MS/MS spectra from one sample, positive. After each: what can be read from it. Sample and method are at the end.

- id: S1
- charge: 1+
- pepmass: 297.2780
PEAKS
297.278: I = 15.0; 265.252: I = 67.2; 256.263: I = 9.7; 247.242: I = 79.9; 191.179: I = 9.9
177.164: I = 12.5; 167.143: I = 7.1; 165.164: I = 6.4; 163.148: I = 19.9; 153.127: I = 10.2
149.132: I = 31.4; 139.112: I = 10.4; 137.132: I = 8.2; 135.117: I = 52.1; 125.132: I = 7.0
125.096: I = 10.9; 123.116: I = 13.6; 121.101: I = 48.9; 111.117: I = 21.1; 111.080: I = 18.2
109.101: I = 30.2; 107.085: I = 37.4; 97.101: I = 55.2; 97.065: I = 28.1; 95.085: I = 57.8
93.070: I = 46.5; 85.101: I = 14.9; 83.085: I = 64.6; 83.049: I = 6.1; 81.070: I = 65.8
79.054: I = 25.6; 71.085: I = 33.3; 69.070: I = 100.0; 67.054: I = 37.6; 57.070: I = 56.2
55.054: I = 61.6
Neutral losses: CH4O to 265.252. Tentatively the lipid FA 18:1 methyl ester (C19H36O2, [M+H]+). RT = 4.3 min

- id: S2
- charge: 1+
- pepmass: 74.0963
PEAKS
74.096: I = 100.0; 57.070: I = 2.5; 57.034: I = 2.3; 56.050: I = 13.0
Neutral losses: NH3 to 57.070. Tentative composition C4H12N+. RT = 4.3 min

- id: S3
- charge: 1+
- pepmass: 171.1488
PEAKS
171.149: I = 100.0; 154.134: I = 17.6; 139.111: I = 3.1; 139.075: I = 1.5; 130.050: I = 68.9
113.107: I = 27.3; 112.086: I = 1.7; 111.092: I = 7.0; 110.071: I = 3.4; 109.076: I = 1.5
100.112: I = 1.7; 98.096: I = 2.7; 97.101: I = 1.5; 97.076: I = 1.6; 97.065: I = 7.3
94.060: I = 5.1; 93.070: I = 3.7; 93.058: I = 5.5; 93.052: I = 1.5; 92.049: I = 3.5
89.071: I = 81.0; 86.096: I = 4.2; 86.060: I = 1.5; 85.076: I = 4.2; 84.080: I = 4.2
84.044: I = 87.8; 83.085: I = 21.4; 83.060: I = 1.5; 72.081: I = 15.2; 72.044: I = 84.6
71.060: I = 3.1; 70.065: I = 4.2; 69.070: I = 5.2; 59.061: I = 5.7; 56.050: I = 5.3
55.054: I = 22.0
C9H19N2O+; most likely C9H18N2O as [M+H]+. No structure assigned. RT = 4.1 min

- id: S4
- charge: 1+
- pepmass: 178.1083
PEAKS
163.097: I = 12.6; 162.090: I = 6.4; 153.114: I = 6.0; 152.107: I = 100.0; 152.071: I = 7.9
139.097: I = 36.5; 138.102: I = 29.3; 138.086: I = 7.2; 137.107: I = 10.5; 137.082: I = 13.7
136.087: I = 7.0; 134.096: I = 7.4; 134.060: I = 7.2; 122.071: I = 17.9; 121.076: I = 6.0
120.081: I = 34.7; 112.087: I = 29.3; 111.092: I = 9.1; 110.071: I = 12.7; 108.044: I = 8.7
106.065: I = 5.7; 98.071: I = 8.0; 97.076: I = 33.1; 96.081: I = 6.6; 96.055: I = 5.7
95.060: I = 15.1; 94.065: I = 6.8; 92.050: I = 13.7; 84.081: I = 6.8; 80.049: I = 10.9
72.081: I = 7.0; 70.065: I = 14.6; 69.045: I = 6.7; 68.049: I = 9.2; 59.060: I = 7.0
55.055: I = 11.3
Composition C8H12N5+; not identified further. This scan alone may not settle the call. RT = 4.2 min

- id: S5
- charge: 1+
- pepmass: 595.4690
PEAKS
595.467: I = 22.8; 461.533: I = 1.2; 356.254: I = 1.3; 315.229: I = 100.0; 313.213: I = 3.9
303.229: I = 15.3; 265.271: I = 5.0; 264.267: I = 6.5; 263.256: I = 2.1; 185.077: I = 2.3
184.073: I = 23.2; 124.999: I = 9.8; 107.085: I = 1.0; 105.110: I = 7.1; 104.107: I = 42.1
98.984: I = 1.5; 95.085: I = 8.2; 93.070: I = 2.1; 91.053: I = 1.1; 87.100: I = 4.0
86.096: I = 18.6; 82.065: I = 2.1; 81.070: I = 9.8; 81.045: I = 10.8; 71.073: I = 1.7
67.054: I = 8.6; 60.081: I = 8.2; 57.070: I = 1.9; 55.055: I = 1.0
Low-mass fragments fit 104.107 C5H14NO+, 86.096 C5H12N+, 81.070 C6H9+, 81.045 C4H5N2+, 67.054 C5H7+. Possible markers: 104.107 (choline). RT = 4.3 min

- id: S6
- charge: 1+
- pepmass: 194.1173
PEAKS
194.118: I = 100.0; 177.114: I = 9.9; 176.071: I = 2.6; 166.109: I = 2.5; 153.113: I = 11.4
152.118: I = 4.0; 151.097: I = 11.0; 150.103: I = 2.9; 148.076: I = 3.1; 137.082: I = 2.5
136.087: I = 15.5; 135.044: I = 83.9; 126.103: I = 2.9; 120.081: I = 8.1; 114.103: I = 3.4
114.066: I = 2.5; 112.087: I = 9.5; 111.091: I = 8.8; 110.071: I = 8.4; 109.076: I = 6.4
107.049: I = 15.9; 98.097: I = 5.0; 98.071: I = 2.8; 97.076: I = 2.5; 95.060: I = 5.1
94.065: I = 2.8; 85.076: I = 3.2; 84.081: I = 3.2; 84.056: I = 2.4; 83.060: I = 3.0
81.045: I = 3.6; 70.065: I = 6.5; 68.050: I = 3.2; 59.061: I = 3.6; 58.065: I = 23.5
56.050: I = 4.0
Neutral losses: C3H9N to 135.044. C11H16NO2+; most likely C11H15NO2 as [M+H]+. No structure assigned. RT = 4.2 min

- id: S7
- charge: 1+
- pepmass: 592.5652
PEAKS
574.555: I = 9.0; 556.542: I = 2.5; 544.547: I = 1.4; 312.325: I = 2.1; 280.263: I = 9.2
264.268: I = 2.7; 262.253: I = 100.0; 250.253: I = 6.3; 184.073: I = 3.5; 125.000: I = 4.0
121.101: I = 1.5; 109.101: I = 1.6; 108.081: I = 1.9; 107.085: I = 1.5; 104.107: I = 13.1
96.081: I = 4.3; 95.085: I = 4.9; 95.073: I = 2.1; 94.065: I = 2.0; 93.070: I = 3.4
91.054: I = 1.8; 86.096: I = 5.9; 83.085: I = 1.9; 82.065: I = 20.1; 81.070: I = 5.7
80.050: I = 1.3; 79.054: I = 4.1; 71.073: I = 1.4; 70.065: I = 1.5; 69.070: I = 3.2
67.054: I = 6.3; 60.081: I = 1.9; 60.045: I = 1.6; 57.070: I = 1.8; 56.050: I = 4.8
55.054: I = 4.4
Peaks explained: 262.253 C18H32N+, 104.107 C5H14NO+, 82.065 C5H8N+. Tentatively the lipid Cer 38:2;O2 (C38H73NO3, [M+H]+). RT = 4.2 min

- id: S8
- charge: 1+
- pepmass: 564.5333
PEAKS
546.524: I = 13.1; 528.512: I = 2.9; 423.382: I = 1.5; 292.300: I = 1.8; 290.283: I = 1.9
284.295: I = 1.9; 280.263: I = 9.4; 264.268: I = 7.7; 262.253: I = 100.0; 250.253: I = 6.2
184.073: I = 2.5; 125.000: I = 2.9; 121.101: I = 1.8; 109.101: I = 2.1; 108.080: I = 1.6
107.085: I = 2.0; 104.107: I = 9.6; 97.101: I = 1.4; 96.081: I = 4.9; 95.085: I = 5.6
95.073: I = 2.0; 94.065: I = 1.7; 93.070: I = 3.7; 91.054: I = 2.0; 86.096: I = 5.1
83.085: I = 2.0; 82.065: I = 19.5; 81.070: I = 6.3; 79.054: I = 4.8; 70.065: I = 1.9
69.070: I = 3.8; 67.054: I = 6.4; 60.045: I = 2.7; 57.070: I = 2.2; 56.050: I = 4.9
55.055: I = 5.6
Neutral losses: H2O to 546.524. Tentatively the lipid Cer 36:2;O2 (C36H69NO3, [M+H]+). RT = 4.0 min

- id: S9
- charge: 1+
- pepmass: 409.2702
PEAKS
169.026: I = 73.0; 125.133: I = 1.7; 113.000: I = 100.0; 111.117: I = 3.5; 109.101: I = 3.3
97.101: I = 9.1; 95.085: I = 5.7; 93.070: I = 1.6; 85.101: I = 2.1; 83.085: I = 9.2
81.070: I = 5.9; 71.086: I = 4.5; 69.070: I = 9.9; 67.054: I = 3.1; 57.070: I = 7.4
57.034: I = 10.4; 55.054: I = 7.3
C20H42O6P+; most likely C20H41O6P as [M+H]+. No structure assigned. RT = 4.3 min.
Ranked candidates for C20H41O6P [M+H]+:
- CCCCCCCCCCCCCCCC1OCC(COP(=O)(O)OC)O1 (in silico) 0.19
- something else 0.81

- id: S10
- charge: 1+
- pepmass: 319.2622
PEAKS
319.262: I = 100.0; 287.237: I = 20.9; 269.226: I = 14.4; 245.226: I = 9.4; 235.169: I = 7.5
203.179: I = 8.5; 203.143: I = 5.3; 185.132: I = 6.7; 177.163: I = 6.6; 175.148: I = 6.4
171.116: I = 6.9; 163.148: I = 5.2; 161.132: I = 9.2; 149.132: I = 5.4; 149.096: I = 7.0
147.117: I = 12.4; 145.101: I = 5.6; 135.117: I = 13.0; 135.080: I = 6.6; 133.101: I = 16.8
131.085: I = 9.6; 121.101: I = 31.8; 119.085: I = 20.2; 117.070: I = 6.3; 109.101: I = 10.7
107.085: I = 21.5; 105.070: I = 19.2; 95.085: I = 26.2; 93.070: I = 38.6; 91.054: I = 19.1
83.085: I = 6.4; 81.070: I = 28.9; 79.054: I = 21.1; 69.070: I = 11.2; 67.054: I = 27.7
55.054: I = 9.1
Neutral losses: CH4O to 287.237. Tentatively the lipid FA 20:3;O methyl ester (C21H36O3, [M+H-H2O]+). RT = 4.3 min

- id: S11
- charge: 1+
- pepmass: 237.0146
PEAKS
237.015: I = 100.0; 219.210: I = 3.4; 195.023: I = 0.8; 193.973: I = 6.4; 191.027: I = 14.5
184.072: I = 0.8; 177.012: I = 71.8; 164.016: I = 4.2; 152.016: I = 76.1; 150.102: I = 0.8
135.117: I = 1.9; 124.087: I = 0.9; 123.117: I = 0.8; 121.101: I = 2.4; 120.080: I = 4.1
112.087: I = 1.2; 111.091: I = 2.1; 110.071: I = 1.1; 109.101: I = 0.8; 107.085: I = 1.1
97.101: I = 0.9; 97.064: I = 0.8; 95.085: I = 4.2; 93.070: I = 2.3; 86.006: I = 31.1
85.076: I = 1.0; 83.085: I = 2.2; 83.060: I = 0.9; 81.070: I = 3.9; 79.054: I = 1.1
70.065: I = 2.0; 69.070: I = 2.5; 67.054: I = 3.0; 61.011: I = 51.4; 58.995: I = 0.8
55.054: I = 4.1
Assigned ions: 177.012 C8H5N2OS+, 152.016 C7H6NOS+, 86.006 C3H4NS+, 61.011 C2H5S+. Tentatively 2-(4,5-dihydro-1,3-thiazol-2-yl)-1,3-benzothiazol-6-ol, Oc1ccc2nc(C3=NCCS3)sc2c1 (C10H8N2OS2, [M+H]+). RT = 4.4 min.
Ranked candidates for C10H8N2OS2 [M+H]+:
- 2-(4,5-dihydro-1,3-thiazol-2-yl)-1,3-benzothiazol-6-ol, Oc1ccc2nc(C3=NCCS3)sc2c1 0.52
- 2-(4,5-dihydro-1,3-thiazol-2-yl)-1,2-benzothiazol-3-one, O=c1c2ccccc2sn1C1=NCCS1 0.04
- 2-(4,5-dihydro-1,3-thiazol-2-yl)-1,3-benzothiazol-4-ol, Oc1cccc2sc(C3=NCCS3)nc12 0.04
- something else 0.40

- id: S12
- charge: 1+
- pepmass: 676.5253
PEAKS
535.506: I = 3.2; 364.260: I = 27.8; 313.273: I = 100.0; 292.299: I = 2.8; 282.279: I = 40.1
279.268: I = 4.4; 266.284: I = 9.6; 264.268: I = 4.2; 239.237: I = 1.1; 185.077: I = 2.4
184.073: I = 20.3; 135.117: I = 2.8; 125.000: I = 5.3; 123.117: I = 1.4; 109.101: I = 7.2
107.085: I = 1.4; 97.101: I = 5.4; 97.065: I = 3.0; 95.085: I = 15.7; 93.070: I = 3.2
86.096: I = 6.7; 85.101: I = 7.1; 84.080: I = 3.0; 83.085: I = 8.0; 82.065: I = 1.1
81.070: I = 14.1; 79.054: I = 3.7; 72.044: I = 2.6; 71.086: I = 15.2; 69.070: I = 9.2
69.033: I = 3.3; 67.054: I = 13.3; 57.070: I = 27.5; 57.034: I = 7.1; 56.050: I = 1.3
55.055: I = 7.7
Tentative composition C37H75NO7P+. RT = 4.4 min

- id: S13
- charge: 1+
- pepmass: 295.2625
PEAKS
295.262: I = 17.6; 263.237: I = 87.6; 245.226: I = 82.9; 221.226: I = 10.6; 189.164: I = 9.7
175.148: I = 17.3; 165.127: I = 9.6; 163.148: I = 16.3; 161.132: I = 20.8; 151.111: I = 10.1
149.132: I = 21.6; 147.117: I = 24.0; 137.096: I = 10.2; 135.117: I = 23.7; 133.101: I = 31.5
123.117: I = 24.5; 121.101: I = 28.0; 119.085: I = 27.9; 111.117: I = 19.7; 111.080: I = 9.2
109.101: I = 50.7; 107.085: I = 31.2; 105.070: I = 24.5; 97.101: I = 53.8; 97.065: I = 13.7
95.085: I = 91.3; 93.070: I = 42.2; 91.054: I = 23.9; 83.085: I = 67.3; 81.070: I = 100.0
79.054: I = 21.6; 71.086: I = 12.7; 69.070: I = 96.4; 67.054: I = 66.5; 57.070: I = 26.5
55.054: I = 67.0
Neutral losses: CH4O to 263.237. Tentatively the lipid FA 18:1;O methyl ester (C19H36O3, [M+H-H2O]+). RT = 4.3 min

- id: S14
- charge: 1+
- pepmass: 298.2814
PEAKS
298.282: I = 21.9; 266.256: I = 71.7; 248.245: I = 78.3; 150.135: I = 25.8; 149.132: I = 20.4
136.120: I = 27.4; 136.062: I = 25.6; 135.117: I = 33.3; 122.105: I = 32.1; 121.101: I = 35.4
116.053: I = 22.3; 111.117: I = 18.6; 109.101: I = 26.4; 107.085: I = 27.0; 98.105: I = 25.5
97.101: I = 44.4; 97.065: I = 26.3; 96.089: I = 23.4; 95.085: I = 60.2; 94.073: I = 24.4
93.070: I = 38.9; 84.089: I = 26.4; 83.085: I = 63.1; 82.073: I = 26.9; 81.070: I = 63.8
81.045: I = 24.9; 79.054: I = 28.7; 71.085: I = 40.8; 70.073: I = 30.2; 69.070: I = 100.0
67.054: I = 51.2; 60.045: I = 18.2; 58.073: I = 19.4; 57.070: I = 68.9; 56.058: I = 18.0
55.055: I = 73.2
Neutral losses: CH4O to 266.256. Tentatively the lipid FA 18:1 methyl ester (C19H36O2, [M+H]+). The selected precursor is its M+1 isotope peak. RT = 4.1 min

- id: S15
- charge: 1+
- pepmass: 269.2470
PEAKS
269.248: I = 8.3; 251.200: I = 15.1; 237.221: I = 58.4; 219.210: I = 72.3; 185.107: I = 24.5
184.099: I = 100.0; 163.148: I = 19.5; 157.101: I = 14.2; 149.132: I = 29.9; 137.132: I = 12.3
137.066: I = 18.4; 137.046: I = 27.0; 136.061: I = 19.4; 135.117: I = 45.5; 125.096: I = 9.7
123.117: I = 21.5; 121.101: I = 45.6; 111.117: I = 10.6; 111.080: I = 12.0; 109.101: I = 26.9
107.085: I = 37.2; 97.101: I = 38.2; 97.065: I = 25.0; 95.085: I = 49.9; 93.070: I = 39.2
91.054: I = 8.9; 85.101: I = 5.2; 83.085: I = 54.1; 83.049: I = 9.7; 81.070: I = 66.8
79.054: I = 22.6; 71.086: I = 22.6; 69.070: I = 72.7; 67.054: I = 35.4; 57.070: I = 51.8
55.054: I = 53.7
Neutral losses: CH4O to 237.221. Composition C17H33O2+; not identified further. RT = 4.4 min

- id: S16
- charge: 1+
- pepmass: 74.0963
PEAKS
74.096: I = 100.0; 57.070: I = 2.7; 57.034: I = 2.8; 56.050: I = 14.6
Neutral losses: NH3 to 57.070. Tentative composition C4H12N+. RT = 4.1 min

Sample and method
Organism: Mus musculus
Acquired on: Q Exactive
Material: stomach tissue
Stomach position: left
Time: 89 days
Method: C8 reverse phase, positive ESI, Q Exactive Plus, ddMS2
Health: Chagas disease (infected)
Study: Mice GIMap Stomach Positive
